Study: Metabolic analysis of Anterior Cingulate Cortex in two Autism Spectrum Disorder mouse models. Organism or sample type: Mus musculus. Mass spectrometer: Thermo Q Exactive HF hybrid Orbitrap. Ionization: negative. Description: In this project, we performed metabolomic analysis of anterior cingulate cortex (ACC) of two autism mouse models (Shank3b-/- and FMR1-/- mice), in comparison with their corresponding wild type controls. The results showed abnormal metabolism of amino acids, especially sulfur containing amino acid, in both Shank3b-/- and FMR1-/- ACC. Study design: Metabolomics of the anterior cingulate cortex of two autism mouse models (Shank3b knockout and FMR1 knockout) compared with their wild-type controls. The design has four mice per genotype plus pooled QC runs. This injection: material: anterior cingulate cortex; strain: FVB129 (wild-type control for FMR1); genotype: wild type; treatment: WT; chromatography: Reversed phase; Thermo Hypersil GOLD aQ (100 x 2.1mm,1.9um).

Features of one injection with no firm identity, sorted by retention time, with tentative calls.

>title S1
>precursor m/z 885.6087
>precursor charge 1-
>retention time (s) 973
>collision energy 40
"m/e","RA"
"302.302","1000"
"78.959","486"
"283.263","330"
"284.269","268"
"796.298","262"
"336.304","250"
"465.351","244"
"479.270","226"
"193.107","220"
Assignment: Best ion formula, uncertain: C48H87NO11P-. The selected precursor is its M+1 isotope peak.

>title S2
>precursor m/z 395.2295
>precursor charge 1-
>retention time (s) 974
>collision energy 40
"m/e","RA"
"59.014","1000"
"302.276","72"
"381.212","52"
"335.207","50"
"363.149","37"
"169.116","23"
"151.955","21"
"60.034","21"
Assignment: Formula candidates: C18H35O9- (43% of fragment height).

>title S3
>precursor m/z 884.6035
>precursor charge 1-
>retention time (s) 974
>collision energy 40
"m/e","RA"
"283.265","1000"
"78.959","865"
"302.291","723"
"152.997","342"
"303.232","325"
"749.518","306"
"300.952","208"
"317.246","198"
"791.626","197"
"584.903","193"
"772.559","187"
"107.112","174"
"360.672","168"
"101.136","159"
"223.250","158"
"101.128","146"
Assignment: Best ion formula, uncertain: C48H87NO11P-.

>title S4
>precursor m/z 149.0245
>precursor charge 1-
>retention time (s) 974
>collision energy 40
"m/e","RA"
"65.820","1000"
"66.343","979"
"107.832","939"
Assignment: Best ion formula, uncertain: C8H5O3-. This scan alone may not settle the call. The spectrum may be mixed.

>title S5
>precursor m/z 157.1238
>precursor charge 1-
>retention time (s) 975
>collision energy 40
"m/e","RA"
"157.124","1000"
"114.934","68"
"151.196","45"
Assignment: The ion is C9H17O2-. This scan alone may not settle the call.

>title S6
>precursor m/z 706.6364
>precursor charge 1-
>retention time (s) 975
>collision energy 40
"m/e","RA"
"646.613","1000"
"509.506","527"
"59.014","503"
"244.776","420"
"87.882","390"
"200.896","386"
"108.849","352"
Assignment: Best ion formula, uncertain: C44H84NO5-.

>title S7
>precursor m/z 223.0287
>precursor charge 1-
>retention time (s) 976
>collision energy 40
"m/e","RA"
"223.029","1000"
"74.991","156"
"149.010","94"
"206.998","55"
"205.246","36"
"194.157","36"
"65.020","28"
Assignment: Best ion formula, uncertain: C7H11O6S-. May be an in-source fragment.
Peaks: 223.029 precursor | 206.998 C6H7O6S- (CH4 lost) | 149.010 C4H5O6- (C3H6S lost) | 74.991 C2H3OS-

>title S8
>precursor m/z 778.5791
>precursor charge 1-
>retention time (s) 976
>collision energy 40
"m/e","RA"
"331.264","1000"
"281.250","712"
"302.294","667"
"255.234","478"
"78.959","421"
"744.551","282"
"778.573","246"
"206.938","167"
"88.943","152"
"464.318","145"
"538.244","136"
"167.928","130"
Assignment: Best ion formula, uncertain: C45H81NO7P-. This scan alone may not settle the call.

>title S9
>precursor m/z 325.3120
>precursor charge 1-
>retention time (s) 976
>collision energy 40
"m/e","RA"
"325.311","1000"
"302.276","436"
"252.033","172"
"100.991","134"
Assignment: Best ion formula, uncertain: C21H41O2-.

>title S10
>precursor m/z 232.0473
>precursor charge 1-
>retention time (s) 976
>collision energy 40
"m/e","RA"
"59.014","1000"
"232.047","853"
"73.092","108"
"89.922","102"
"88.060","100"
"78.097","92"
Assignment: Best ion formula, uncertain: C8H10NO7-. This scan alone may not settle the call.
Structure candidates for C8H11NO7 [M-H]-, most likely first: 2,3-diacetyloxy-4-amino-4-oxobutanoic acid, CC(=O)OC(C(N)=O)C(OC(C)=O)C(=O)O 0.17 | CC(=O)OC1COC2C(O[N+](=O)[O-])COC12 0.04 | something else 0.79
Peaks: 232.047 precursor | 59.014 C2H3O2-

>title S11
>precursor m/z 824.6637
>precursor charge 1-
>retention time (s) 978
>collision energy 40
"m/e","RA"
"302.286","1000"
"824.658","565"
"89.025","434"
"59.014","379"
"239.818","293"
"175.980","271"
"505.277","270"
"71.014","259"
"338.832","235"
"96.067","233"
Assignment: No annotation.

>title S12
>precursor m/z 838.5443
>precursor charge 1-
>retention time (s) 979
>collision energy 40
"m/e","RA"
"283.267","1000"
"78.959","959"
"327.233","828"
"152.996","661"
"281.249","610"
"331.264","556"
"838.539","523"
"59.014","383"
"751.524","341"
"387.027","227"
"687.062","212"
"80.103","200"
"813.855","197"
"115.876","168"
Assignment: The ion is C49H77NO8P-. Class: Glycerophospholipids. This scan alone may not settle the call.
Peaks: 838.539 precursor | 327.233 C22H31O2- | 281.249 C18H33O2- | 152.996 C3H6O5P- | 78.959 O3P- | 59.014 C2H3O2-

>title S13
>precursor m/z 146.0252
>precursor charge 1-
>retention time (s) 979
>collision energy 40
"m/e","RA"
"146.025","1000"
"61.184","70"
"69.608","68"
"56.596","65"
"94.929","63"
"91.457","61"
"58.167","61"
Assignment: Best ion formula, uncertain: C8H4NO2-. This scan alone may not settle the call.

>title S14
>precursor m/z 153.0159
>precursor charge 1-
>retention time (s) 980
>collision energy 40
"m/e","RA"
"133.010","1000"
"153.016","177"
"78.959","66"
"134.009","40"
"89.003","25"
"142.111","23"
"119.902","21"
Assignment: Formula candidates: C8H3F2O- (52% of fragment height). The first would be C8H4F2O as [M-H]-. Precursor loses HF to 133.010.

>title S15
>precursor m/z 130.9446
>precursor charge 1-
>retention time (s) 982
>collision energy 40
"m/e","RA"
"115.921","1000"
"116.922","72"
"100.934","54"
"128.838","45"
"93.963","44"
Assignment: Reads as inorganic or metal-containing ion.
